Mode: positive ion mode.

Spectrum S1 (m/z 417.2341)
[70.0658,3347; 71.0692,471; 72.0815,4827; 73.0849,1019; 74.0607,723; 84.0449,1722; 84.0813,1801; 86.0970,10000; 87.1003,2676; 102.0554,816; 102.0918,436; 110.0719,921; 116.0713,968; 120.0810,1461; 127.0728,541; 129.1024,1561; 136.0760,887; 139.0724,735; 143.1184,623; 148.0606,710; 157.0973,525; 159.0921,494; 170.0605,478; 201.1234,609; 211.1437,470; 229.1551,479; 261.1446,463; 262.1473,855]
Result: Best ion formula, uncertain: C18H33N4O7+. This spectrum alone may not be enough to confirm it. RT = 7.7 min.
Peak formulas, by exact mass: 70.0658 C4H8N+ | 72.0815 C4H10N+ | 74.0607 C3H8NO+ | 84.0449 C4H6NO+ | 84.0813 C5H10N+ | 86.0970 C5H12N+ | 102.0554 C4H8NO2+ | 102.0918 C5H12NO+ | 110.0719 C5H8N3+ | 116.0713 C5H10NO2+ | 120.0810 C8H10N+ | 129.1024 C6H13N2O+ | 136.0760 C8H10NO+ | 139.0724 C3H11N2O4+ | 143.1184 C7H15N2O+ | 148.0606 C5H10NO4+ | 157.0973 C7H13N2O2+ | 159.0921 C10H11N2+ | 170.0605 C11H8NO+ | 201.1234 C9H17N2O3+ | 211.1437 C11H19N2O2+ | 229.1551 C11H21N2O3+ (loss of C7H12N2O4) | 261.1446 C11H21N2O5+ (loss of C7H12N2O2)

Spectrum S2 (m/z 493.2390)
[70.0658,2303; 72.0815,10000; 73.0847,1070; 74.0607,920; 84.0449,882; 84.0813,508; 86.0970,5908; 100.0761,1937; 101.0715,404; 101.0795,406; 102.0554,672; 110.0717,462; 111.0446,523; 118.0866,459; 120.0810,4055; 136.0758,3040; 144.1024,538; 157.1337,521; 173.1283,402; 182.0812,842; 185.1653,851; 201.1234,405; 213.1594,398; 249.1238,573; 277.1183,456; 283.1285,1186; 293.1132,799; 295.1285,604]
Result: By mass alone: 157.1337 C8H17N2O+, 144.1024 C7H14NO2+, 136.0758 C8H10NO+, 120.0810 C8H10N+, 111.0446 C6H7O2+, 102.0554 C4H8NO2+, 100.0761 C5H10NO+, 86.0970 C5H12N+, 84.0813 C5H10N+, 84.0449 C4H6NO+, 74.0607 C3H8NO+. Possible markers: 136.0758 (tyrosine immonium), 120.0810 (phenylalanine immonium), 86.0970 (leucine or isoleucine immonium). No formula scored well. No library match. RT = 7.8 min

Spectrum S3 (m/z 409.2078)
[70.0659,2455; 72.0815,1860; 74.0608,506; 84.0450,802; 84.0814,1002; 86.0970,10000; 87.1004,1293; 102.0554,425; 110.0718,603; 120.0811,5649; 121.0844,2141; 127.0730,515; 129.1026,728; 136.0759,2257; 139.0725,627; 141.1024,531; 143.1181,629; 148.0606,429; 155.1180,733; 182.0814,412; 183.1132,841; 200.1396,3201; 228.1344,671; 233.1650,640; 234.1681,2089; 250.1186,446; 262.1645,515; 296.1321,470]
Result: [M+H]+ of C19H28N4O6; a weak lead is Leu-Tyr-Asn, CC(C)CC(N)C(=O)NC(Cc1ccc(O)cc1)C(=O)NC(CC(N)=O)C(=O)O or something close to it. RT = 7.8 min.
Peak formulas, by exact mass: 70.0659 C4H8N+ | 72.0815 C4H10N+ | 74.0608 C3H8NO+ | 84.0450 C4H6NO+ | 84.0814 C5H10N+ | 86.0970 C5H12N+ | 102.0554 C4H8NO2+ | 110.0718 C5H8N3+ | 120.0811 C8H10N+ | 129.1026 C6H13N2O+ | 136.0759 C8H10NO+ | 139.0725 C3H11N2O4+ | 141.1024 C7H13N2O+ | 143.1181 C7H15N2O+ | 148.0606 C5H10NO4+ | 155.1180 C8H15N2O+ | 182.0814 C9H12NO3+ | 183.1132 C9H15N2O2+ | 200.1396 C9H18N3O2+ | 228.1344 C10H18N3O3+ (loss of C9H11NO3) | 233.1650 C14H21N2O+ (loss of C5H8N2O5) | 250.1186 C12H16N3O3+ (loss of C7H13NO3)

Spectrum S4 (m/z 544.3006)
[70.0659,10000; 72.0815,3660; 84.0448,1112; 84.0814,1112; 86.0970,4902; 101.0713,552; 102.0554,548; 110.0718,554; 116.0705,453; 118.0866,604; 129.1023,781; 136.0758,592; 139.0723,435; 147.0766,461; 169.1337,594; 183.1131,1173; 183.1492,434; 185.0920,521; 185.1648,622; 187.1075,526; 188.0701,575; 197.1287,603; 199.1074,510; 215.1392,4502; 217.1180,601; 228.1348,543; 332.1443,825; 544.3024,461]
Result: By mass alone: 169.1337 C9H17N2O+, 136.0758 C8H10NO+, 129.1023 C6H13N2O+, 118.0866 C5H12NO2+, 110.0718 C5H8N3+, 102.0554 C4H8NO2+, 101.0713 C4H9N2O+, 86.0970 C5H12N+, 84.0814 C5H10N+, 84.0448 C4H6NO+. Possible markers: 86.0970 (leucine or isoleucine immonium). No formula scored well. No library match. RT = 7.6 min

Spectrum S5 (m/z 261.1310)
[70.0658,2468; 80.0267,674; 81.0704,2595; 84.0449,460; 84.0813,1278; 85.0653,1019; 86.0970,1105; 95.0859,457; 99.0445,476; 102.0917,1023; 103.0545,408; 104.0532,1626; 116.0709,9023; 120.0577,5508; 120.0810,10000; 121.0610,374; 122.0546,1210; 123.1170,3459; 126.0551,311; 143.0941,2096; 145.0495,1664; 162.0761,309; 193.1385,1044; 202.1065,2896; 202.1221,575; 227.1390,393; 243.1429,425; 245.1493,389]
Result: By mass alone: 123.1170 C9H15+, 120.0810 C8H10N+, 116.0709 C5H10NO2+, 102.0917 C5H12NO+, 86.0970 C5H12N+, 85.0653 C5H9O+, 84.0813 C5H10N+, 81.0704 C6H9+, 70.0658 C4H8N+. Possible markers: 120.0810 (phenylalanine immonium), 70.0658 (proline immonium). No formula scored well. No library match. RT = 7.7 min

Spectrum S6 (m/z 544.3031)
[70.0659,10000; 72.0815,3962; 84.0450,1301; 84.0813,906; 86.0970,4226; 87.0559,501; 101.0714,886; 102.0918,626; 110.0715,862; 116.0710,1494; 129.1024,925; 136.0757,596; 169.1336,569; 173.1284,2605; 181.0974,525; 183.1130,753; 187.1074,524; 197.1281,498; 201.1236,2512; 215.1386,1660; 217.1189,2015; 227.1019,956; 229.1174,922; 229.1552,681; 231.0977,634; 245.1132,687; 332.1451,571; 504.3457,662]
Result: By mass alone: 173.1284 C8H17N2O2+, 169.1336 C9H17N2O+, 136.0757 C8H10NO+, 129.1024 C6H13N2O+, 116.0710 C5H10NO2+, 110.0715 C5H8N3+, 102.0918 C5H12NO+, 101.0714 C4H9N2O+, 87.0559 C3H7N2O+, 86.0970 C5H12N+, 84.0813 C5H10N+, 84.0450 C4H6NO+. Possible markers: 86.0970 (leucine or isoleucine immonium). No formula scored well. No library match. RT = 7.6 min

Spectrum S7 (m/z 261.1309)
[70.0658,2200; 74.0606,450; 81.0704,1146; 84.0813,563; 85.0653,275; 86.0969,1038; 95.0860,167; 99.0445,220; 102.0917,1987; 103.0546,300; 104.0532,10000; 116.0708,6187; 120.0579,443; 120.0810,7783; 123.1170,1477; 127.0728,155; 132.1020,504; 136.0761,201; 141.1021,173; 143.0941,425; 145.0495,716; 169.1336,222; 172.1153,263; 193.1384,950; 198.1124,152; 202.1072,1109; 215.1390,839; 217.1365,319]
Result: By mass alone: 132.1020 C6H14NO2+, 123.1170 C9H15+, 120.0810 C8H10N+, 116.0708 C5H10NO2+, 102.0917 C5H12NO+, 86.0969 C5H12N+, 84.0813 C5H10N+, 81.0704 C6H9+, 70.0658 C4H8N+. Possible markers: 120.0810 (phenylalanine immonium), 70.0658 (proline immonium). No formula scored well. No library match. RT = 7.6 min

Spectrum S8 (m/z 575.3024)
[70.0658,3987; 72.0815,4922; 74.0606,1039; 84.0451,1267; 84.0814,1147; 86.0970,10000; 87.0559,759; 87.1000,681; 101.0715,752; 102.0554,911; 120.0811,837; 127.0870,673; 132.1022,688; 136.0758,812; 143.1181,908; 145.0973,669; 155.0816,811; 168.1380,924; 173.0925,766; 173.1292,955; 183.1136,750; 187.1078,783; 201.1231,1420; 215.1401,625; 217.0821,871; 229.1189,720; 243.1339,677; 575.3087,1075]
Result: By mass alone: 173.1292 C8H17N2O2+, 173.0925 C7H13N2O3+, 155.0816 C7H11N2O2+, 145.0973 C6H13N2O2+, 143.1181 C7H15N2O+, 136.0758 C8H10NO+, 132.1022 C6H14NO2+, 127.0870 C6H11N2O+, 120.0811 C8H10N+, 102.0554 C4H8NO2+, 101.0715 C4H9N2O+, 87.0559 C3H7N2O+, 86.0970 C5H12N+, 84.0814 C5H10N+, 84.0451 C4H6NO+, 74.0606 C3H8NO+. Possible markers: 86.0970 (leucine or isoleucine immonium). No formula scored well. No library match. RT = 7.9 min

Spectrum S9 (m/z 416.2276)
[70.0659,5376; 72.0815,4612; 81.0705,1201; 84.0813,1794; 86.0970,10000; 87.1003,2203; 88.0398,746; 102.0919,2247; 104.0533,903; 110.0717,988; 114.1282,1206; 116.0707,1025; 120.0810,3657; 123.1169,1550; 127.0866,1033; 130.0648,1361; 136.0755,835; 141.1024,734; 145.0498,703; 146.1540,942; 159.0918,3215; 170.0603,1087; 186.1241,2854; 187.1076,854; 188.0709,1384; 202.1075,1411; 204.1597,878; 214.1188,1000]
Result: Best ion formula, uncertain: C20H34NO8+. RT = 8.0 min.
Peak formulas, by exact mass: 70.0659 C4H8N+ | 72.0815 C4H10N+ | 81.0705 C6H9+ | 84.0813 C5H10N+ | 86.0970 C5H12N+ | 88.0398 C3H6NO2+ | 102.0919 C5H12NO+ | 114.1282 C7H16N+ | 116.0707 C5H10NO2+ | 120.0810 C8H10N+ | 123.1169 C9H15+ | 130.0648 C9H8N+ | 136.0755 C8H10NO+ | 145.0498 C6H9O4+ | 146.1540 C8H20NO+ | 170.0603 C11H8NO+ | 188.0709 C11H10NO2+ | 202.1075 C9H16NO4+ | 204.1597 C10H22NO3+

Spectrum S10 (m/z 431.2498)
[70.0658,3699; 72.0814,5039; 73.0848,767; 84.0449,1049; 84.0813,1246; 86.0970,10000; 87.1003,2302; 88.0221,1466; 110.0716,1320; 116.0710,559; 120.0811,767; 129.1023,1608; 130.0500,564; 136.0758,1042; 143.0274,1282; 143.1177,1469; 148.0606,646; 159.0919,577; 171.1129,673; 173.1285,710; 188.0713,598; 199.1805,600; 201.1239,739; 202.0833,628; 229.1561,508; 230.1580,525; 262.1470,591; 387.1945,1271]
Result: Likely formula C19H34N4O7 ([M+H]+, ion C19H35N4O7+). RT = 7.6 min.
Peak formulas, by exact mass: 70.0658 C4H8N+ | 72.0814 C4H10N+ | 84.0449 C4H6NO+ | 84.0813 C5H10N+ | 86.0970 C5H12N+ | 110.0716 C5H8N3+ | 116.0710 C5H10NO2+ | 120.0811 C8H10N+ | 129.1023 C6H13N2O+ | 130.0500 C5H8NO3+ | 136.0758 C8H10NO+ | 143.1177 C7H15N2O+ | 148.0606 C5H10NO4+ | 159.0919 C10H11N2+ | 171.1129 C8H15N2O2+ | 173.1285 C8H17N2O2+ | 188.0713 C11H10NO2+ | 199.1805 C11H23N2O+ | 201.1239 C9H17N2O3+ | 202.0833 C7H12N3O4+ | 229.1561 C11H21N2O3+

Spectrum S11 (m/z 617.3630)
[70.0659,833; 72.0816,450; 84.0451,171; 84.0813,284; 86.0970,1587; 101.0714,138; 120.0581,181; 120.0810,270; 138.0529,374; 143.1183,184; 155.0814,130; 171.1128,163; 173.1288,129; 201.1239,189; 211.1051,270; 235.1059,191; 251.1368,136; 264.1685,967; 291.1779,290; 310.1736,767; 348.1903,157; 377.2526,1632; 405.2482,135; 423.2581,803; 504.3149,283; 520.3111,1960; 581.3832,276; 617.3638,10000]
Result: Best ion formula, uncertain: C29H50N6NaO7+. RT = 8.2 min.
Peak formulas, by exact mass: 70.0659 C4H8N+ | 72.0816 C4H10N+ | 84.0451 C4H6NO+ | 84.0813 C5H10N+ | 86.0970 C5H12N+ | 101.0714 C4H9N2O+ | 120.0810 C8H10N+ | 138.0529 C5H9NNaO2+ | 143.1183 C7H15N2O+ | 155.0814 C7H11N2O2+ | 171.1128 C8H15N2O2+ | 173.1288 C8H17N2O2+ | 201.1239 C9H17N2O3+ | 235.1059 C10H16N2NaO3+ | 251.1368 C11H20N2NaO3+ | 264.1685 C12H23N3NaO2+ | 291.1779 C10H23N6O4+ | 348.1903 C16H27N3NaO4+ | 405.2482 C19H34N4NaO4+ | 520.3111 C24H43N5NaO6+ (loss of C5H7NO) | 617.3638 precursor

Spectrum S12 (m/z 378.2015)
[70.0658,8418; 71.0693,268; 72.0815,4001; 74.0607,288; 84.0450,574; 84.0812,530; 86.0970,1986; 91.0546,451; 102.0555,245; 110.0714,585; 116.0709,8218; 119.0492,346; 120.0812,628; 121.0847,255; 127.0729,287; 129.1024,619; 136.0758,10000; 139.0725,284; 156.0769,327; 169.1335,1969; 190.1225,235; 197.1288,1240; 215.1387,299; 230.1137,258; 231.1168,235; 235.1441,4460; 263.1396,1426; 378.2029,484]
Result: [M+H]+ of C19H27N3O5; a weak lead is Tyr-Val-Pro, CC(C)C(NC(=O)C(N)Cc1ccc(O)cc1)C(=O)N1CCCC1C(=O)O or something close to it. Likely class: Carboxylic acids and derivatives. RT = 7.6 min.
Peak formulas, by exact mass: 70.0658 C4H8N+ | 72.0815 C4H10N+ | 84.0450 C4H6NO+ | 84.0812 C5H10N+ | 86.0970 C5H12N+ | 91.0546 C7H7+ | 110.0714 C5H8N3+ | 116.0709 C5H10NO2+ | 120.0812 C8H10N+ | 129.1024 C6H13N2O+ | 136.0758 C8H10NO+ | 169.1335 C9H17N2O+ | 197.1288 C10H17N2O2+ (loss of C9H11NO3) | 235.1441 C13H19N2O2+ (loss of C6H9NO3) | 263.1396 C14H19N2O3+ (loss of C5H9NO2) | 378.2029 precursor
Structure candidates for C19H27N3O5 [M+H]+, most likely first: Val-Tyr-Pro, CC(C)C(N)C(=O)NC(Cc1ccc(O)cc1)C(=O)N1CCCC1C(=O)O: 27% | Tyr-Val-Pro, CC(C)C(NC(=O)C(N)Cc1ccc(O)cc1)C(=O)N1CCCC1C(=O)O: 20% | none of these: 53%

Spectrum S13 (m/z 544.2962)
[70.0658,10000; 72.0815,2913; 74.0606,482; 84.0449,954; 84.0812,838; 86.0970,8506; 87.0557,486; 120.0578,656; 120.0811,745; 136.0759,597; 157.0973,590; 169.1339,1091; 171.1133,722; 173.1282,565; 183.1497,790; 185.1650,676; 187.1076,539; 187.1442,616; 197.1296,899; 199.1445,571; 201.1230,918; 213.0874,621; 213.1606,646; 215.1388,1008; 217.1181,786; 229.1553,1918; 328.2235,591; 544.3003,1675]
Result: Likely formula C24H41N5O9 ([M+H]+, ion C24H42N5O9+). RT = 8.0 min.
Peak formulas, by exact mass: 70.0658 C4H8N+ | 72.0815 C4H10N+ | 74.0606 C3H8NO+ | 84.0449 C4H6NO+ | 84.0812 C5H10N+ | 86.0970 C5H12N+ | 87.0557 C3H7N2O+ | 120.0811 C8H10N+ | 136.0759 C8H10NO+ | 157.0973 C7H13N2O2+ | 169.1339 C9H17N2O+ | 171.1133 C8H15N2O2+ | 173.1282 C8H17N2O2+ | 183.1497 C10H19N2O+ | 185.1650 C10H21N2O+ | 187.1076 C8H15N2O3+ | 187.1442 C9H19N2O2+ | 197.1296 C10H17N2O2+ | 199.1445 C10H19N2O2+ | 201.1230 C9H17N2O3+ | 213.0874 C9H13N2O4+ | 213.1606 C11H21N2O2+ | 215.1388 C10H19N2O3+ | 217.1181 C9H17N2O4+ | 229.1553 C11H21N2O3+ | 328.2235 C16H30N3O4+ | 544.3003 precursor

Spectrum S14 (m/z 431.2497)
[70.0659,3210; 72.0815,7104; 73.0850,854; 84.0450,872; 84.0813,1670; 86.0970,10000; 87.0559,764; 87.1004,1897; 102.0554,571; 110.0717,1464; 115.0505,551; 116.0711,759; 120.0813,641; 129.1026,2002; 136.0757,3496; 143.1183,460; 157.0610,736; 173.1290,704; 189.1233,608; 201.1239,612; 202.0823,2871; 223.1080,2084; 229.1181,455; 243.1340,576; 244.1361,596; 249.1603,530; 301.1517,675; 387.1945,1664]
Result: [M+H]+ of C19H34N4O7; a weak lead is CCC(C)C(N)C(=O)NC(C)C(=O)NC(C(=O)NC(CCC(=O)O)C(=O)O)C(C)C or something close to it. RT = 7.7 min.
Peak formulas, by exact mass: 70.0659 C4H8N+ | 72.0815 C4H10N+ | 84.0450 C4H6NO+ | 84.0813 C5H10N+ | 86.0970 C5H12N+ | 87.0559 C3H7N2O+ | 102.0554 C4H8NO2+ | 110.0717 C5H8N3+ | 115.0505 C4H7N2O2+ | 116.0711 C5H10NO2+ | 120.0813 C8H10N+ | 129.1026 C6H13N2O+ | 136.0757 C8H10NO+ | 143.1183 C7H15N2O+ | 157.0610 C6H9N2O3+ | 173.1290 C8H17N2O2+ | 189.1233 C8H17N2O3+ | 201.1239 C9H17N2O3+ | 202.0823 C7H12N3O4+ | 223.1080 C11H15N2O3+ | 229.1181 C10H17N2O4+ | 243.1340 C11H19N2O4+ (loss of C8H16N2O3) | 249.1603 C14H21N2O2+ (loss of C5H14N2O5) | 301.1517 C12H21N4O5+ (loss of C7H14O2)

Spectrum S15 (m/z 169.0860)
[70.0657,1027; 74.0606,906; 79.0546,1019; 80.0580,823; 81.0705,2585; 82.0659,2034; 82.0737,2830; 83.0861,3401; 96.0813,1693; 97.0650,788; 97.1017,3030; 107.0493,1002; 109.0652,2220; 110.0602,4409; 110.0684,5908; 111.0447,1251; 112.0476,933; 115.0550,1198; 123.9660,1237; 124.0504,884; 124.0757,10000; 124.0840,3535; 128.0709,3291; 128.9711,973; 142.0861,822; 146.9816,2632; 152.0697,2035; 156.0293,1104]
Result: Mass differences fit 3 H2O to 115.0550, C2H4O2 to 109.0652, C3H2O3 to 83.0861. By mass alone: 128.0709 C6H10NO2+, 124.0757 C7H10NO+, 124.0504 C5H6N3O+, 111.0447 C6H7O2+, 110.0602 C6H8NO+, 109.0652 C7H9O+, 107.0493 C7H7O+, 97.1017 C7H13+, 97.0650 C6H9O+, 96.0813 C6H10N+, 83.0861 C6H11+, 81.0705 C6H9+, 79.0546 C6H7+, 74.0606 C3H8NO+. No formula scored well. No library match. RT = 8.1 min

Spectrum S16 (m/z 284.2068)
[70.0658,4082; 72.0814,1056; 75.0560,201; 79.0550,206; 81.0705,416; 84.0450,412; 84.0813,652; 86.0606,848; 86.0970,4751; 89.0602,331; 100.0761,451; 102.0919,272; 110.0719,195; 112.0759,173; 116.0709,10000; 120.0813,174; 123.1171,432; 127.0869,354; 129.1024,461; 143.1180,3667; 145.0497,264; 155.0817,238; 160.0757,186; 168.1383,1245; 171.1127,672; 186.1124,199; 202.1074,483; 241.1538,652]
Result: The ion is C12H30NO6+. Likely class: Organooxygen compounds. A better scan would help confirm this. RT = 7.6 min.
Peak formulas, by exact mass: 81.0705 C6H9+ | 123.1171 C9H15+ (loss of C3H15NO6) | 168.1383 C10H18NO+ (loss of C2H12O5)

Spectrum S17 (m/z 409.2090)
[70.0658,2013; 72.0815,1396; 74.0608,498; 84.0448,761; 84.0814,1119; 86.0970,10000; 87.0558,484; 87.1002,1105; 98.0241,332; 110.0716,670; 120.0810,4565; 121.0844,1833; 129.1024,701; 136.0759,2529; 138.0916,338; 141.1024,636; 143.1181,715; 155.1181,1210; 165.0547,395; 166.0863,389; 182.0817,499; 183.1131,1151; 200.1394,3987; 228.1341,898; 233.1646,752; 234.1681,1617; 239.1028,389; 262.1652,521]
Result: [M+H]+ of C19H28N4O6; a weak lead is Leu-Tyr-Asn, CC(C)CC(N)C(=O)NC(Cc1ccc(O)cc1)C(=O)NC(CC(N)=O)C(=O)O or something close to it. Likely class: Polypeptides. RT = 7.8 min.
Peak formulas, by exact mass: 70.0658 C4H8N+ | 72.0815 C4H10N+ | 74.0608 C3H8NO+ | 84.0448 C4H6NO+ | 84.0814 C5H10N+ | 86.0970 C5H12N+ | 87.0558 C3H7N2O+ | 110.0716 C5H8N3+ | 120.0810 C8H10N+ | 129.1024 C6H13N2O+ | 136.0759 C8H10NO+ | 141.1024 C7H13N2O+ | 143.1181 C7H15N2O+ | 155.1181 C8H15N2O+ | 182.0817 C9H12NO3+ | 183.1131 C9H15N2O2+ | 200.1394 C9H18N3O2+ | 228.1341 C10H18N3O3+ (loss of C9H11NO3) | 233.1646 C14H21N2O+ (loss of C5H8N2O5) | 262.1652 C12H24NO5+ (loss of C7H5N3O)

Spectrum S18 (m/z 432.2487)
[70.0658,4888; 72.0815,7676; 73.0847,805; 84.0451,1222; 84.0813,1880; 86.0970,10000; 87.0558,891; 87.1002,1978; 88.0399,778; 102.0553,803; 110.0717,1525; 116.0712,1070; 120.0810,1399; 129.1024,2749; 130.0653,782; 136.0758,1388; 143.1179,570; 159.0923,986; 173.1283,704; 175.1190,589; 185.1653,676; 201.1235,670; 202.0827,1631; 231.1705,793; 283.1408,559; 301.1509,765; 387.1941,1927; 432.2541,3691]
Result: By mass alone: 159.0923 C10H11N2+, 143.1179 C7H15N2O+, 136.0758 C8H10NO+, 130.0653 C9H8N+, 129.1024 C6H13N2O+, 120.0810 C8H10N+, 116.0712 C5H10NO2+, 110.0717 C5H8N3+, 102.0553 C4H8NO2+, 88.0399 C3H6NO2+, 87.0558 C3H7N2O+, 86.0970 C5H12N+, 84.0813 C5H10N+. Possible markers: 110.0717 (histidine immonium), 86.0970 (leucine or isoleucine immonium), 84.0813 (lysine or pipecolate immonium). No formula scored well. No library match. RT = 7.7 min

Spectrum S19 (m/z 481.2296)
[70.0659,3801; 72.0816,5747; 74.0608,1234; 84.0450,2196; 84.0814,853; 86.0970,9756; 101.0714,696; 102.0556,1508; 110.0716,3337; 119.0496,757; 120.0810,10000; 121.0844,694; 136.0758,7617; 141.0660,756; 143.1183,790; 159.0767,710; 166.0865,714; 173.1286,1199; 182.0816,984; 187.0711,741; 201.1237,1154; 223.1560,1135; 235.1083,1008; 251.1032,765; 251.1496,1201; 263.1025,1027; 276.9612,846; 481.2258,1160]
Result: By mass alone: 173.1286 C8H17N2O2+, 159.0767 C6H11N2O3+, 143.1183 C7H15N2O+, 141.0660 C6H9N2O2+, 136.0758 C8H10NO+, 120.0810 C8H10N+, 110.0716 C5H8N3+, 102.0556 C4H8NO2+, 101.0714 C4H9N2O+, 86.0970 C5H12N+, 84.0814 C5H10N+, 84.0450 C4H6NO+. Possible markers: 136.0758 (tyrosine immonium), 120.0810 (phenylalanine immonium), 110.0716 (histidine immonium). No formula scored well. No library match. RT = 7.8 min

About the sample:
The study covers: Fungi, Bacteria, Eukaryota
Preparation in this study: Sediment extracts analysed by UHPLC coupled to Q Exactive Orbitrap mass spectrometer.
Material: ocean sediment
Method: UHPLC Q Exactive Orbitrap
Study: Ocean Sediments
Accession: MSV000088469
